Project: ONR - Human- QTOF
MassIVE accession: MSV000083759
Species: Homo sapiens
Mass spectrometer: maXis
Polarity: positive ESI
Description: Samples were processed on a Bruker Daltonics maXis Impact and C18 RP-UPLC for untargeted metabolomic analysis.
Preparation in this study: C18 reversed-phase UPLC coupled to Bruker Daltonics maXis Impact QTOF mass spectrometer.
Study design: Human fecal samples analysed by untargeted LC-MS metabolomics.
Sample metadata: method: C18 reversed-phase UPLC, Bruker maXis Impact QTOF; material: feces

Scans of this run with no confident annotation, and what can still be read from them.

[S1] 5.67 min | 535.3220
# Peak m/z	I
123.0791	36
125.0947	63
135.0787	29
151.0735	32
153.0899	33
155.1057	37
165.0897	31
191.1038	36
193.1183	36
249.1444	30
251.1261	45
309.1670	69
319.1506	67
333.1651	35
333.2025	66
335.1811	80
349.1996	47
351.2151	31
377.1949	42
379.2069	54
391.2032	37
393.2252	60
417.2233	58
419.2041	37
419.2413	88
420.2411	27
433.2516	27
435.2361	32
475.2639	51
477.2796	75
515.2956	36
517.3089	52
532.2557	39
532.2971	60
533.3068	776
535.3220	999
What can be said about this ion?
Unassigned.

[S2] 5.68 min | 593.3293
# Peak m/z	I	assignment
123.0793	68	C8H11O+
125.0964	108	C8H13O+
153.0896	59	C9H13O2+
163.1101	63
165.0872	57	C8H14NaO2+
171.1005	77	C9H15O3+
189.1168	60
191.1041	67	C10H16NaO2+
193.1192	105	C10H18NaO2+
207.0977	84	C10H16NaO3+
221.1153	63
227.1275	153	C12H19O4+
245.1387	119
249.1438	60
335.1825	94	C17H28NaO5+
351.1773	66	C17H28NaO6+
353.1924	56	C17H30NaO6+
377.1918	137	C19H30NaO6+
379.2084	298	C19H32NaO6+
380.2111	62
391.2097	64	C22H31O6+
393.2190	55
415.2329	75	C21H35O8+
435.2327	109	C22H36NaO7+
437.2513	95
451.2337	82
475.2317	61
477.2483	154
479.2617	101
535.2861	94	C27H44NaO9+ (C3H6O lost)
537.3048	61	C29H45O9+ (CH5NaO lost)
575.3176	71	C30H48NaO9+ (H2O lost)
590.3088	85
590.3307	89
591.3171	829
593.3309	999	precursor
What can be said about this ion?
Tentative composition C30H50NaO10+. A better scan would help confirm this.

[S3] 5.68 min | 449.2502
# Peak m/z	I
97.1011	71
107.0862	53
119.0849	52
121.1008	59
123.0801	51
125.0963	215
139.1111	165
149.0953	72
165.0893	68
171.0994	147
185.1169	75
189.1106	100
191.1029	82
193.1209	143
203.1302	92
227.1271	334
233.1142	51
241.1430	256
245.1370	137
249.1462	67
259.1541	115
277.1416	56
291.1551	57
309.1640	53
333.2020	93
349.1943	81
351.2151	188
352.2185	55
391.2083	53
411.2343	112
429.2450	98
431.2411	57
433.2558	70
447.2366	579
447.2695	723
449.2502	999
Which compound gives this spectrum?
Losses from the precursor: HF to 429.2450. Small ions: 139.1111 C9H15O+, 125.0963 C8H13O+, 123.0801 C8H11O+, 121.1008 C9H13+, 119.0849 C9H11+, 97.1011 C7H13+.

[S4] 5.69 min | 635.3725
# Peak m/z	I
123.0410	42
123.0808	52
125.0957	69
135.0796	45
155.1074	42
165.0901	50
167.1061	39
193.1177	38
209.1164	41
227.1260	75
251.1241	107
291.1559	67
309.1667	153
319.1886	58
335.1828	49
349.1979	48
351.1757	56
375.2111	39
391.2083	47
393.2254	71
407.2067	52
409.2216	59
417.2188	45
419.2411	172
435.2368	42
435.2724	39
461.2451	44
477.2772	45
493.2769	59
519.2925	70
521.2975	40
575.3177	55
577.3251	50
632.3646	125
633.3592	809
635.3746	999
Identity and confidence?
Small ions: 125.0957 C8H13O+, 123.0808 C8H11O+.

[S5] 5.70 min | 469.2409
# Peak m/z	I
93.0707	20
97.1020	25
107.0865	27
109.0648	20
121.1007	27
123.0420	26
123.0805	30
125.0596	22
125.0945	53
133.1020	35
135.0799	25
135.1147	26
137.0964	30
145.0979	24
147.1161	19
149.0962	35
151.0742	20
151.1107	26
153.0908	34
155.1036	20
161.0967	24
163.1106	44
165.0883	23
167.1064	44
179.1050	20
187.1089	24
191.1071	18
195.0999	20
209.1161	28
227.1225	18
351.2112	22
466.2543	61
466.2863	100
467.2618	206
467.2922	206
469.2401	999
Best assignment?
Tentative composition C22H38NaO9+. A better scan would help confirm this.

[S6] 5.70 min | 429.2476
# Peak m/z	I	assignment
81.0697	267	C6H9+
93.0689	259	C7H9+
95.0855	285	C7H11+
97.1013	633	C7H13+
107.0865	583
119.0871	260
121.1011	425	C9H13+
123.0786	331
125.0950	999	C8H13O+
127.0762	263
127.1106	262	C8H15O+
131.0843	297	C10H11+
133.1014	571	C10H13+
135.1162	334	C10H15+
137.0964	284	C9H13O+
139.1118	589	C9H15O+
147.1167	449	C11H15+
149.0950	344	C10H13O+
151.0706	320
151.1125	580
153.0911	288	C9H13O2+
155.1074	326
161.0957	265	C11H13O+
163.1133	364
179.1053	256	C11H15O2+
185.1169	316	C10H17O3+
193.1221	338	C12H17O2+
227.1271	499	C12H19O4+
239.1258	279
253.1410	446
335.1841	290	C19H27O5+ (C3H10O3 lost)
373.2003	276
413.2522	254
426.2530	647
427.2289	521
427.2632	593
Which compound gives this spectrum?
Likely formula C22H36O8 ([M+H]+, ion C22H37O8+).

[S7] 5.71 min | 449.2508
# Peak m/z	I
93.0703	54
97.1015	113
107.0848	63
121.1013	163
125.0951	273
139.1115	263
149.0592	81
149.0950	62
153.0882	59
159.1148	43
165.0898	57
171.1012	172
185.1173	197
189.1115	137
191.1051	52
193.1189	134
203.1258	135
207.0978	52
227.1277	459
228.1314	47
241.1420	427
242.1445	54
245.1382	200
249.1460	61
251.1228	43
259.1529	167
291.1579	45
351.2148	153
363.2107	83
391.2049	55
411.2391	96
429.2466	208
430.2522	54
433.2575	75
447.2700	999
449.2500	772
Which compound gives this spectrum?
Small ions: 171.1012 C9H15O3+, 139.1115 C9H15O+, 121.1013 C9H13+, 107.0848 C8H11+, 97.1015 C7H13+.

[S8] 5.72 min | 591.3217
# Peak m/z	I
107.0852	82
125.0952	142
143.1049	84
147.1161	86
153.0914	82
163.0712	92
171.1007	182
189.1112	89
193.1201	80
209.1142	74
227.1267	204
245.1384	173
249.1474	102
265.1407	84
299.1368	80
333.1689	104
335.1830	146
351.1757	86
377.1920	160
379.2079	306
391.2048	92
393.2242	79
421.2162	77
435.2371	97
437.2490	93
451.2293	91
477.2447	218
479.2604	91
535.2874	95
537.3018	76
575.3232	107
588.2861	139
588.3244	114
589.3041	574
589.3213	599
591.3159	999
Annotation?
Small ions: 147.1161 C11H15+, 107.0852 C8H11+.

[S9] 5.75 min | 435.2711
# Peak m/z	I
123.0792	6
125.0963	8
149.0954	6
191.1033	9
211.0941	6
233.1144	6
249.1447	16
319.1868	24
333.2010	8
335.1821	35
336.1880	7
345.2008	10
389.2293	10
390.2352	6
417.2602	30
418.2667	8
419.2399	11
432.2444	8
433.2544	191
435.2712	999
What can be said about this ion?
Tentative composition C23H40NaO6+.

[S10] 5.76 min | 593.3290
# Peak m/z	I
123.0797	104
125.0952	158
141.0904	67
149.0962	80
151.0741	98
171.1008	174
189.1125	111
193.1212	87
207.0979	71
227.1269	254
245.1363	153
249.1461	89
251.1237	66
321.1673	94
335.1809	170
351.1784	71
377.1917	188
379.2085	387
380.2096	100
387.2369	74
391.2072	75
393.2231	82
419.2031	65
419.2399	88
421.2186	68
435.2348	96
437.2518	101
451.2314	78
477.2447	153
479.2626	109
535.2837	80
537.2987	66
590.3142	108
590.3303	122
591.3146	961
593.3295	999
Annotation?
Small ions: 149.0962 C10H13O+, 141.0904 C8H13O2+.

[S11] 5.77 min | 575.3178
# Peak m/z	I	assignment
107.0851	70	C8H11+
125.0954	92	C8H13O+
149.0950	57	C10H13O+
151.0733	49	C7H12NaO2+
151.1120	56	C10H15O+
153.0917	44
171.1002	40	C9H15O3+
183.0976	51
209.1180	44
227.1273	68	C12H19O4+
249.1463	44	C13H22NaO3+
265.1408	63	C13H22NaO4+
319.1849	47
335.1837	60	C19H27O5+
353.1923	46	C17H30NaO6+
359.1840	40	C21H27O5+
361.1941	86
363.2133	116	C19H32NaO5+
377.1900	52
391.2039	40
419.2400	92
435.2350	82
437.2510	81
459.2359	46	C24H36NaO7+
461.2514	177
462.2522	48
463.2648	172	C24H40NaO7+
517.2778	53
519.2897	120	C27H44NaO8+ (C3H4O lost)
520.2918	53
521.3068	119	C27H46NaO8+ (C3H2O lost)
557.3038	50
559.3234	44
572.2910	51
573.3048	441
575.3178	999	precursor
Best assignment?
Tentative composition C30H48NaO9+. A better scan would help confirm this.

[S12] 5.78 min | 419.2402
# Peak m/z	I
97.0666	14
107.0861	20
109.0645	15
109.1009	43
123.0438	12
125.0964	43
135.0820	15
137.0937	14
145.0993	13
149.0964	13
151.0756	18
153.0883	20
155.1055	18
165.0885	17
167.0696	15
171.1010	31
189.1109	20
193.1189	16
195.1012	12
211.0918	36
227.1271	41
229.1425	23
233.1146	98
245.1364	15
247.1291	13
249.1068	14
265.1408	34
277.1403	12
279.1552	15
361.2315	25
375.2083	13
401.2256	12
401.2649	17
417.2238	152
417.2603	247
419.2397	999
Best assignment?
Tentative composition C24H35O6+. A better scan would help confirm this.

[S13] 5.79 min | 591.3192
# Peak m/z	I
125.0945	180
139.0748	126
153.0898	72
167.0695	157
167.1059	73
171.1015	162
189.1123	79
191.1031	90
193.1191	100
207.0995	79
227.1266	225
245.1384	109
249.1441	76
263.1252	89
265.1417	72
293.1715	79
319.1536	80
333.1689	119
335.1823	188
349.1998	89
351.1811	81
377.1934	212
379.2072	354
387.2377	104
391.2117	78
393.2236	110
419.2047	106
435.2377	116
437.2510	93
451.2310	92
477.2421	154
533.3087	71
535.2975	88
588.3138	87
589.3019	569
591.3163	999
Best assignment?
Small ions: 171.1015 C9H15O3+.

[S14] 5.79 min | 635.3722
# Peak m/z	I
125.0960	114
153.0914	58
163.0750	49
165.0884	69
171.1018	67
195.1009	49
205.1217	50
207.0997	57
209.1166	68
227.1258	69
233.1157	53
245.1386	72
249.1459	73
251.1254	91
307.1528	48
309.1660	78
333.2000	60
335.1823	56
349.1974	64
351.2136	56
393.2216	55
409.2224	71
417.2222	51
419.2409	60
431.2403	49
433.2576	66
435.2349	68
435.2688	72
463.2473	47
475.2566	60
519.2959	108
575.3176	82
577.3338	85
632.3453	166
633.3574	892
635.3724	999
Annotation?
Small ions: 125.0960 C8H13O+.

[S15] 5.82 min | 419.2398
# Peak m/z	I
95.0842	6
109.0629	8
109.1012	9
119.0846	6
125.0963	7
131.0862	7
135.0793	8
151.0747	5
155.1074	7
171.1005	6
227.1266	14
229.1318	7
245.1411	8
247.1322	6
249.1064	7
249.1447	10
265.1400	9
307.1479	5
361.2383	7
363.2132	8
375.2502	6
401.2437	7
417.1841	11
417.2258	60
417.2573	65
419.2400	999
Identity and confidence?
Tentative composition C24H35O6+. A better scan would help confirm this.

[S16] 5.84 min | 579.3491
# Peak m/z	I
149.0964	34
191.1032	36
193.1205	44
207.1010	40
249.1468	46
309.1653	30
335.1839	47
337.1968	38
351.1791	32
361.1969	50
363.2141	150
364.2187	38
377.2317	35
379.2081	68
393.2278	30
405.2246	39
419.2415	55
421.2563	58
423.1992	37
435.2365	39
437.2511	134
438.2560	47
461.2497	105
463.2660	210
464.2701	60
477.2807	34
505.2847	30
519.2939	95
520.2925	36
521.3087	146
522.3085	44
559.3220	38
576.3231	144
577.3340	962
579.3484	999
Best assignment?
Unknown.
